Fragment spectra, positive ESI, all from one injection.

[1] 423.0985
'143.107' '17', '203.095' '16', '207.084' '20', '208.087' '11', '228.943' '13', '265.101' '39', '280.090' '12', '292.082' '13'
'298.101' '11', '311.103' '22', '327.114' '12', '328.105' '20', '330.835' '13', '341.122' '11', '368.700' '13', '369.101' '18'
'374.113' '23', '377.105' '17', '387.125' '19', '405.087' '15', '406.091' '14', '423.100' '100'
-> Mass differences fit H2O to 405.087. Fragments with one fitting formula: 143.107 C8H15O2+. Observed at 255 s.

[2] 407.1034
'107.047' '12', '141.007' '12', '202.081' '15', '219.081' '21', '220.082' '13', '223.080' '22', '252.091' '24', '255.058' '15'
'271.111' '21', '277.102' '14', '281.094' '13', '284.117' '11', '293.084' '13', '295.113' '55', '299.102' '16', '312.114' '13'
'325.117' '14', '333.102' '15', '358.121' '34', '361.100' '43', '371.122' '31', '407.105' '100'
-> Mass differences fit C2H2O3 to 333.102. Observed at 270 s.

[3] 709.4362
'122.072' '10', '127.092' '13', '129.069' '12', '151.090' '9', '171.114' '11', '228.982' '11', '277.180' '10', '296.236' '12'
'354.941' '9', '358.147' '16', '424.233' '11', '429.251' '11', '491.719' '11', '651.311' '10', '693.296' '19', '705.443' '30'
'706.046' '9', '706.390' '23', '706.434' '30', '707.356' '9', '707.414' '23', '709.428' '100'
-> Fragments with one fitting formula: 129.069 C10H9+. Observed at 319 s.

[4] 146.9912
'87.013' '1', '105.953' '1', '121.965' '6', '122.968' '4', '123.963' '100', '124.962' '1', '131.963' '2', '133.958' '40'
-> Reads as inorganic or metal-containing ion. Observed at 512 s.

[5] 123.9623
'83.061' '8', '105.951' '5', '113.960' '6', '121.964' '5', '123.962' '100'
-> Reads as inorganic or metal-containing ion. Observed at 533 s.

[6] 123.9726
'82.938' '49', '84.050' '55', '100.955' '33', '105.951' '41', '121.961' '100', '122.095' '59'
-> Reads as inorganic or metal-containing ion. Observed at 592 s.

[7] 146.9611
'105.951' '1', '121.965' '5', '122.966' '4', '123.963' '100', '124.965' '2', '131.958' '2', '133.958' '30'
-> Reads as inorganic or metal-containing ion. Observed at 622 s.

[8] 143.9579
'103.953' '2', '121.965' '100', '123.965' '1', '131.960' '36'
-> Reads as inorganic or metal-containing ion. Observed at 630 s.

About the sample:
Organism: Homo sapiens
Instrument: maXis impact HD
Sample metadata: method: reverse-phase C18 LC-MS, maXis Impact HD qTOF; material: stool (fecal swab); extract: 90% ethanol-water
Study: American Gut Phase 1 - Metabolomics
